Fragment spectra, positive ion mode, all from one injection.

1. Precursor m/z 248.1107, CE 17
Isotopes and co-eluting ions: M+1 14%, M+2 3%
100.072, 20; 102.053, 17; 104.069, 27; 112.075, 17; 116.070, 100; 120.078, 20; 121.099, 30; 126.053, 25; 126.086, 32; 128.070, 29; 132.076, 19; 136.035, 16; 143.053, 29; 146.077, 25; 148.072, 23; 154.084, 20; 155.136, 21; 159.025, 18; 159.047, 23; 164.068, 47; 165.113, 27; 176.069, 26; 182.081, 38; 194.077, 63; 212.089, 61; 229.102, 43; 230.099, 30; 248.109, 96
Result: Best ion formula, uncertain: C10H18NO6+. Confidence 0.59. Retention 7.7 min.
Peaks:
- 248.109 = C10H18NO6+ precursor
- 230.099 = C10H16NO5+ loss of H2O
- 212.089 = C10H14NO4+ loss of 2 H2O
- 176.069 = C10H10NO2+ loss of H8O4
- 154.084 = C8H12NO2+ loss of C2H6O4
- 128.070 = C6H10NO2+
- 126.053 = C6H8NO2+
- 121.099 = C9H13+
- 116.070 = C5H10NO2+
- 112.075 = C6H10NO+
- 104.069 = C4H10NO2+
- 102.053 = C4H8NO2+

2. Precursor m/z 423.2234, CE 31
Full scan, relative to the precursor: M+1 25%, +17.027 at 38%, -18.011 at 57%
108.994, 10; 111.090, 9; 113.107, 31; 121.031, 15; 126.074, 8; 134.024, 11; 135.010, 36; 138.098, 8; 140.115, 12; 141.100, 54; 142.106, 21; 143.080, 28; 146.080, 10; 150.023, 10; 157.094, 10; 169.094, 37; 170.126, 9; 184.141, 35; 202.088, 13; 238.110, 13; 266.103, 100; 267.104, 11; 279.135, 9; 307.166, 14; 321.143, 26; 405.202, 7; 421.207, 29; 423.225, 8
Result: By mass alone: 170.126 C8H16N3O+, 143.080 C6H11N2O2+, 113.107 C6H13N2+. No confident formula. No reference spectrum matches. Retention 7.5 min.

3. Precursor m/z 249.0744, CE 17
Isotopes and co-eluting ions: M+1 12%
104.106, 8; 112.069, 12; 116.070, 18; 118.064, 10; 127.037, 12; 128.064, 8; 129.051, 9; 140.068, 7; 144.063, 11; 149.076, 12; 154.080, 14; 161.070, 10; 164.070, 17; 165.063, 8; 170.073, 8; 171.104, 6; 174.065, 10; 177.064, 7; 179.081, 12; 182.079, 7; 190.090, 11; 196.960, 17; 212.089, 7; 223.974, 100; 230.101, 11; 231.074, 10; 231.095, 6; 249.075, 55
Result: By mass alone: 118.064 C8H8N+, 104.106 C5H14NO+. No confident formula. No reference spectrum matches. Retention 7.8 min.

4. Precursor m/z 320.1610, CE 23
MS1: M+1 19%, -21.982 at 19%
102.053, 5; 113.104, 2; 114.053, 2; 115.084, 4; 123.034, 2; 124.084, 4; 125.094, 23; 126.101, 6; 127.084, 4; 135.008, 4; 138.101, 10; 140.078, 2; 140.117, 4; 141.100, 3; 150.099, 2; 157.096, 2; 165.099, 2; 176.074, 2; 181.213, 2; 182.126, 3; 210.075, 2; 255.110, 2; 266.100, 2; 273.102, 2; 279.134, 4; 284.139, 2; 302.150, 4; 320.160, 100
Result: Mass differences fit H2O to 302.150. By mass alone: 140.117 C7H14N3+, 138.101 C7H12N3+, 126.101 C6H12N3+, 102.053 C4H8NO2+. Tentative formulas, best first: C13H26N3O4S+ 0.11. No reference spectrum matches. Retention 7.4 min.

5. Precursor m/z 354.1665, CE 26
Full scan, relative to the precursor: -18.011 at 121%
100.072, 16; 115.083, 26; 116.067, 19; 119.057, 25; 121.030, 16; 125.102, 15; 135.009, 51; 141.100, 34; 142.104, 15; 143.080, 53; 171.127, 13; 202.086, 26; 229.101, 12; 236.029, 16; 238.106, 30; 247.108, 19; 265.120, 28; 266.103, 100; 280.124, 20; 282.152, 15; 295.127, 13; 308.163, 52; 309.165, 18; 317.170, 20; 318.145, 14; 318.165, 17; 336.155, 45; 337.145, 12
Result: Mass differences fit H2O to 336.155, 2 H2O to 318.145. By mass alone: 143.080 C6H11N2O2+. No confident formula. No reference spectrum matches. Retention 7.6 min.

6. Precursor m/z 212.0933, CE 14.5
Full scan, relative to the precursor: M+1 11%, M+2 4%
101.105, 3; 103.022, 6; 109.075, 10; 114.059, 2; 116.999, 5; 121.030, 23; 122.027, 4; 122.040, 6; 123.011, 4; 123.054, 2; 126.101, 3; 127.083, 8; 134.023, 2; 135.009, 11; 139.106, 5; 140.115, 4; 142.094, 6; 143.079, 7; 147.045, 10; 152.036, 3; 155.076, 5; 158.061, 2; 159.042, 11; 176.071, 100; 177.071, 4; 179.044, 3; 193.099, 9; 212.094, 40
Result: Mass differences fit 2 H2O to 176.071, C3H9NO2 to 121.030. By mass alone: 109.075 C6H9N2+. No confident formula. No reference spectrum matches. Retention 7.5 min.

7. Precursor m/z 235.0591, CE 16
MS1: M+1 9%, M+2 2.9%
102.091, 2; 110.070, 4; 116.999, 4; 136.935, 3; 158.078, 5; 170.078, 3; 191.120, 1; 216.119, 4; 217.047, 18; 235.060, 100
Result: Mass differences fit H2O to 217.047. By mass alone: 110.070 C5H8N3+. No confident formula. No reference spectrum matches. Retention 7.8 min.

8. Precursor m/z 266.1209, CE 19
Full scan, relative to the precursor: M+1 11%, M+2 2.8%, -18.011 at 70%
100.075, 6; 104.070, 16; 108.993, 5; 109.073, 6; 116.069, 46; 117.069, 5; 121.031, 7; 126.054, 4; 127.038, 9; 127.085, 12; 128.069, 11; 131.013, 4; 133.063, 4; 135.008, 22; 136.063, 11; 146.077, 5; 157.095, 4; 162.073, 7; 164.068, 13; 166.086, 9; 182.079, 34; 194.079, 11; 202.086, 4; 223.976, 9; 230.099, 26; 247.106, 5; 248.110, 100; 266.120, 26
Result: Best ion formula, uncertain: C10H20NO7+. This ion alone may not settle the call. Confidence 0.77. Retention 7.7 min.
Peaks:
- 266.120 = C10H20NO7+ precursor
- 248.110 = C10H18NO6+ loss of H2O
- 230.099 = C10H16NO5+ loss of 2 H2O
- 194.079 = C10H12NO3+ loss of H8O4
- 182.079 = C9H12NO3+ loss of CH8O4
- 164.068 = C9H10NO2+
- 133.063 = C9H9O+
- 128.069 = C6H10NO2+
- 127.038 = C6H7O3+
- 126.054 = C6H8NO2+
- 116.069 = C5H10NO2+
- 104.070 = C4H10NO2+
- 100.075 = C5H10NO+

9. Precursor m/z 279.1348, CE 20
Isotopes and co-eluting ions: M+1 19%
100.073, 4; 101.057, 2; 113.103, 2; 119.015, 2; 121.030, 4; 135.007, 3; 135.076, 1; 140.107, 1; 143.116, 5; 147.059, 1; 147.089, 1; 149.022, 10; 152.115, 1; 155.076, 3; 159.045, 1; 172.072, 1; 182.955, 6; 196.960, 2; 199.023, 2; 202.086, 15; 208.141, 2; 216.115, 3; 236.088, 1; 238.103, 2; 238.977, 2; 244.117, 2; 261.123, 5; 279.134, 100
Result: Mass differences fit H2O to 261.123. No confident formula. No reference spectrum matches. Retention 7.7 min.

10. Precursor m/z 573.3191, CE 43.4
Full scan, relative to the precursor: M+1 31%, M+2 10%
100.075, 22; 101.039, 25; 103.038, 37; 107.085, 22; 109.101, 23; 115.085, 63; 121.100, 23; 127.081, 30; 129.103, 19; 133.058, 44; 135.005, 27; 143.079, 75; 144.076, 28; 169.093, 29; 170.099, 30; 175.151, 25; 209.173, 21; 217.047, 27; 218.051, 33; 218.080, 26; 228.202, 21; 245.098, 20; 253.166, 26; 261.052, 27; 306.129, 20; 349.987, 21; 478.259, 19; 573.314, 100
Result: By mass alone: 121.100 C9H13+, 115.085 C5H11N2O+, 103.038 C4H7O3+. No confident formula. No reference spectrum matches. Retention 7.7 min.

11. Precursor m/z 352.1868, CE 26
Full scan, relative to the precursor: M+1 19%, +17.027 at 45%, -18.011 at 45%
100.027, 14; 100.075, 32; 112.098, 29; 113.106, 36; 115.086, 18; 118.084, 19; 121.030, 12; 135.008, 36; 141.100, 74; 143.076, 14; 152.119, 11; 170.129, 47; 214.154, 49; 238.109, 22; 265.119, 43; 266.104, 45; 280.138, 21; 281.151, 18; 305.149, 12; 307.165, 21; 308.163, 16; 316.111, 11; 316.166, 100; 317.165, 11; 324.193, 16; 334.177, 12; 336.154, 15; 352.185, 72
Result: Mass differences fit CH3NO to 307.165. By mass alone: 141.100 C7H13N2O+, 115.086 C5H11N2O+, 113.106 C6H13N2+, 100.075 C5H10NO+. No confident formula. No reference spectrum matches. Retention 7.4 min.

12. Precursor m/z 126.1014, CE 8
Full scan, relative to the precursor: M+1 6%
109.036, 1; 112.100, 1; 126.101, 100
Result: Best ion formula, uncertain: C6H12N3+. This scan alone may not settle the call. Retention 7.3 min.

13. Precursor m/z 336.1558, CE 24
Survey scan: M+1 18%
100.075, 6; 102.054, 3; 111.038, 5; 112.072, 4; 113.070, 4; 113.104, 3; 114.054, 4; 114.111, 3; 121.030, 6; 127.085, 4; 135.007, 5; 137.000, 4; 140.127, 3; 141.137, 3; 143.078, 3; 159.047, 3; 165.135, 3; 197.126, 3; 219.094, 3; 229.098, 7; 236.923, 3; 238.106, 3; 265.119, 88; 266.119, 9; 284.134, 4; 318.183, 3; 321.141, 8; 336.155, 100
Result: Tentative formulas, best first: C21H22NO3+ 0.64. Top candidate: [M+H]+ of C21H21NO3. If C21H22NO3+: fragment formulas: 265.119 C18H17O2+, 229.098 C18H13+, 114.054 C5H8NO2+, 100.075 C5H10NO+. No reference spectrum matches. Retention 7.7 min.

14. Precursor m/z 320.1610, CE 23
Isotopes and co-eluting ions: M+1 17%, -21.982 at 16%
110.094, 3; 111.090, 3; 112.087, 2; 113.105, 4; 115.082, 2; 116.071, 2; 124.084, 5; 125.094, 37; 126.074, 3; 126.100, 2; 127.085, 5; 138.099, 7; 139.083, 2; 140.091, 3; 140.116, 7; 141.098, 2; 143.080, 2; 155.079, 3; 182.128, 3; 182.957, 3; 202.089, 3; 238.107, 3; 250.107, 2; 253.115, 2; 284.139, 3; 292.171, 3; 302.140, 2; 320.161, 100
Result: By mass alone: 143.080 C6H11N2O2+, 127.085 C6H11N2O+. No confident formula. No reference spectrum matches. Retention 7.8 min.

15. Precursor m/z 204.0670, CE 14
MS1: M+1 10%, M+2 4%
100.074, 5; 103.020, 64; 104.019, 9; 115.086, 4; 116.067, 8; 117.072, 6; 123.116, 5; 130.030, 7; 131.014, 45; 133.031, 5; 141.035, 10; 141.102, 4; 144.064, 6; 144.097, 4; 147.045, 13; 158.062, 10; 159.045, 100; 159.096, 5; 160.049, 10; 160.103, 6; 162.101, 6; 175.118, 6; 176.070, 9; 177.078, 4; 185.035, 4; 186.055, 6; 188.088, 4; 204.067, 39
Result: Mass differences fit CH3NO to 159.045. By mass alone: 144.064 C6H10NO3+. No confident formula. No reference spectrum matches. Retention 7.4 min.

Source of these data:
Organism: Homo sapiens
MS platform: Agilent 6550 QTOF
Run details: clinical group: unexplained infertility; method: HILIC positive mode; material: follicular fluid; sample source: Follicular fluid; fertility status: UI
Study: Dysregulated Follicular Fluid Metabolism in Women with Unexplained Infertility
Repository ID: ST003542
